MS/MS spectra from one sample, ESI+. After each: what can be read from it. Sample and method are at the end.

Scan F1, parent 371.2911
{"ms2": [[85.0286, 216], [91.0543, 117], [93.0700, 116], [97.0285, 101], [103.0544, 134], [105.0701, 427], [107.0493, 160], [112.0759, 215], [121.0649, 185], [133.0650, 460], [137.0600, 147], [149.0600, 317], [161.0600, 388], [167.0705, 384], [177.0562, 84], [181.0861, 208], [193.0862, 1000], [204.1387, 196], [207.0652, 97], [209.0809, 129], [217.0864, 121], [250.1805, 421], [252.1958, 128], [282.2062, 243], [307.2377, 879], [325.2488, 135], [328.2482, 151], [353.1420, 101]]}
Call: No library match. Tentative formulas, best first: C20H39N2O4+, score 0.62. If right, neutral C20H38N2O4, [M+H]+. Under C20H39N2O4+: peaks explained: 328.2482 C18H34NO4+, 325.2488 C18H33N2O3+, 307.2377 C18H31N2O2+, 282.2062 C16H28NO3+, 252.1958 C15H26NO2+, 204.1387 C13H18NO+, 193.0862 C11H13O3+, 181.0861 C10H13O3+, 167.0705 C9H11O3+, 161.0600 C10H9O2+, 149.0600 C9H9O2+, 137.0600 C8H9O2+, 133.0650 C9H9O+, 121.0649 C8H9O+, 112.0759 C6H10NO+, 107.0493 C7H7O+, 105.0701 C8H9+, 103.0544 C8H7+, 97.0285 C5H5O2+, 93.0700 C7H9+, 91.0543 C7H7+, 85.0286 C4H5O2+. Precursor loses C2H6O to 325.2488. Elutes at 8.4 min.

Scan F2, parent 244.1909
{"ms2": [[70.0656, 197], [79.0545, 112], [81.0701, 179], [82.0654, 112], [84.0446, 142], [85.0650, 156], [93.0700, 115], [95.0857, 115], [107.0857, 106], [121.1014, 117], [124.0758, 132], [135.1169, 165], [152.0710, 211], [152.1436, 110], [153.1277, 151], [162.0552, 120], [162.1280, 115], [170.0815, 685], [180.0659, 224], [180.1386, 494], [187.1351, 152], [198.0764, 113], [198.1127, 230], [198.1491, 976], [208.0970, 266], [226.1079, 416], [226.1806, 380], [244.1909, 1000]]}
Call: Likely formula C13H25NO3 ([M+H]+, ion C13H26NO3+). Confidence 0.80. Elutes at 8.5 min.
Peak assignments: m/z 70.0656 C4H8N+ | m/z 79.0545 C6H7+ | m/z 81.0701 C6H9+ | m/z 82.0654 C5H8N+ | m/z 84.0446 C4H6NO+ | m/z 85.0650 C5H9O+ | m/z 93.0700 C7H9+ | m/z 95.0857 C7H11+ | m/z 107.0857 C8H11+ | m/z 124.0758 C7H10NO+ | m/z 135.1169 C10H15+ | m/z 152.1436 C10H18N+ | m/z 153.1277 C10H17O+ | m/z 162.1280 C11H16N+ | m/z 180.1386 C11H18NO+ | m/z 198.1491 C11H20NO2+ | m/z 226.1806 C13H24NO2+ | m/z 244.1909 C13H26NO3+ (precursor)

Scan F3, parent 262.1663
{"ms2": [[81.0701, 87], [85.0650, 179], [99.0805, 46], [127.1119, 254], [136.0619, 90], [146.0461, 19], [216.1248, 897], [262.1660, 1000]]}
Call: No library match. Tentative formulas, best first: C13H20N5O+, score 0.74. If right, neutral C13H19N5O, [M+H]+. Under C13H20N5O+: main product ions: 216.1248 C11H14N5+, 136.0619 C5H6N5+, 127.1119 C8H15O+, 99.0805 C6H11O+, 85.0650 C5H9O+, 81.0701 C6H9+. Precursor loses C2H6O to 216.1248. Elutes at 8.5 min.

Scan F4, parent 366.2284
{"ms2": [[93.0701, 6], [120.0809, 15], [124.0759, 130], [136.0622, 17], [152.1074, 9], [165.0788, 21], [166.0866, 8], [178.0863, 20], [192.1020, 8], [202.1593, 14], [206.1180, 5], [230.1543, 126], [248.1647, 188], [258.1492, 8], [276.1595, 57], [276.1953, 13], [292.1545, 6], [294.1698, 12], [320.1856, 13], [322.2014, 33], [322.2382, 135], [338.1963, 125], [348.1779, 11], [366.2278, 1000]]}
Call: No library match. Tentative formulas, best first: C20H32NO5+, score 0.86. Under C20H32NO5+: peaks explained: 338.1963 C18H28NO5+, 322.2382 C19H32NO3+, 322.2014 C18H28NO4+, 320.1856 C18H26NO4+, 294.1698 C16H24NO4+, 276.1953 C17H26NO2+, 276.1595 C16H22NO3+, 248.1647 C15H22NO2+, 230.1543 C15H20NO+, 202.1593 C14H20N+, 192.1020 C11H14NO2+, 178.0863 C10H12NO2+, 166.0866 C9H12NO2+, 152.1074 C9H14NO+. Precursor loses C2H4 to 338.1963, CO2 to 322.2382. Elutes at 8.6 min.

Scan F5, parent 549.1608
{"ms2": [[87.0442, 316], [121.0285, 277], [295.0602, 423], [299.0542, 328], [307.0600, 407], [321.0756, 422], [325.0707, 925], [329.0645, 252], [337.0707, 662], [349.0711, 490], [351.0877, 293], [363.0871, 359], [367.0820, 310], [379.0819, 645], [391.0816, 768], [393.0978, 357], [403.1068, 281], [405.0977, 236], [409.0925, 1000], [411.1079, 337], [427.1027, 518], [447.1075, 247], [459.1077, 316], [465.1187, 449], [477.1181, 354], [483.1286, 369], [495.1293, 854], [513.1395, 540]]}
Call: Likely formula C26H28O13 ([M+H]+, ion C26H29O13+). Class: Flavonoids. Confidence 0.99. Elutes at 8.7 min.
Peak assignments: m/z 87.0442 C4H7O2+ | m/z 121.0285 C7H5O2+ | m/z 295.0602 C17H11O5+ | m/z 307.0600 C18H11O5+ | m/z 321.0756 C19H13O5+ | m/z 325.0707 C18H13O6+ | m/z 337.0707 C19H13O6+ | m/z 351.0877 C20H15O6+ | m/z 367.0820 C20H15O7+ | m/z 405.0977 C23H17O7+ | m/z 411.1079 C22H19O8+ | m/z 427.1027 C22H19O9+ | m/z 447.1075 C25H19O8+ | m/z 459.1077 C26H19O8+ | m/z 465.1187 C25H21O9+ | m/z 477.1181 C26H21O9+ | m/z 483.1286 C25H23O10+ | m/z 495.1293 C26H23O10+ | m/z 513.1395 C26H25O11+

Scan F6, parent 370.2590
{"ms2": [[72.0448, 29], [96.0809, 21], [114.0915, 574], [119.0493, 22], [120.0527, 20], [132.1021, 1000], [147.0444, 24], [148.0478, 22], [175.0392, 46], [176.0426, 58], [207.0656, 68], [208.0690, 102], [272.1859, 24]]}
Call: Ion formula probably C20H36NO5+. Confidence 0.85. Elutes at 8.7 min.
Peak assignments: m/z 114.0915 C6H12NO+ | m/z 132.1021 C6H14NO2+ | m/z 175.0392 C10H7O3+

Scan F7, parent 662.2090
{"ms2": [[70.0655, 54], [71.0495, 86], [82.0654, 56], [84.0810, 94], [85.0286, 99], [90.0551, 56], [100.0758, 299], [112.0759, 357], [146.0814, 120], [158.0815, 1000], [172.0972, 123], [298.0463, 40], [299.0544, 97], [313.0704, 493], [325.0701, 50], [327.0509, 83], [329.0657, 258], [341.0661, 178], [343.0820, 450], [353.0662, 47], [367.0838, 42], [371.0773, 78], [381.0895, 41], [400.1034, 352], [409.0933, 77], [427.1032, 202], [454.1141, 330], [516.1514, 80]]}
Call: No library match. Tentative formulas, best first: C31H36NO15+, score 0.80. Under C31H36NO15+: peaks explained: 516.1514 C25H26NO11+, 454.1141 C23H20NO9+, 427.1032 C22H19O9+, 409.0933 C22H17O8+, 400.1034 C20H18NO8+, 381.0895 C10H21O15+, 371.0773 C19H15O8+, 353.0662 C19H13O7+, 343.0820 C18H15O7+, 341.0661 C18H13O7+, 329.0657 C17H13O7+, 327.0509 C17H11O7+, 325.0701 C18H13O6+, 313.0704 C17H13O6+, 299.0544 C16H11O6+, 172.0972 C8H14NO3+, 158.0815 C7H12NO3+, 85.0286 C4H5O2+, 71.0495 C4H7O+. Elutes at 8.8 min.

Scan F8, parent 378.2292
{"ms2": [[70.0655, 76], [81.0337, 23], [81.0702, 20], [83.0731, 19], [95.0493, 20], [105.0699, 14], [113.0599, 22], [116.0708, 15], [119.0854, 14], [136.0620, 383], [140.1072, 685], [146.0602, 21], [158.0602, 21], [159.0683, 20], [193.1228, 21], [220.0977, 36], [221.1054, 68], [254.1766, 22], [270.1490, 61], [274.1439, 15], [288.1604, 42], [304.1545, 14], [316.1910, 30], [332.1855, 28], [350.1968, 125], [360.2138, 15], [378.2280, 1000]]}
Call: Ion formula probably C21H32NO5+. Another ion of the same compound would help confirm this. Confidence 0.54. Elutes at 9.1 min.
Peak assignments: m/z 70.0655 C4H8N+ | m/z 140.1072 C8H14NO+ | m/z 220.0977 C12H14NO3+ | m/z 288.1604 C17H22NO3+ | m/z 316.1910 C19H26NO3+ | m/z 332.1855 C19H26NO4+ | m/z 350.1968 C19H28NO5+ | m/z 378.2280 C21H32NO5+ (precursor)

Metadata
Source given for the study: Solanum lycopersicum
Instrument: Q Exactive
This injection: method: Scherzo column, positive ESI, Q Exactive; material: soil; extract: methanol-water (1:1)
Title: Tomato Endophyte Positive Mode
Tags: Tomato, Endophyte
Repository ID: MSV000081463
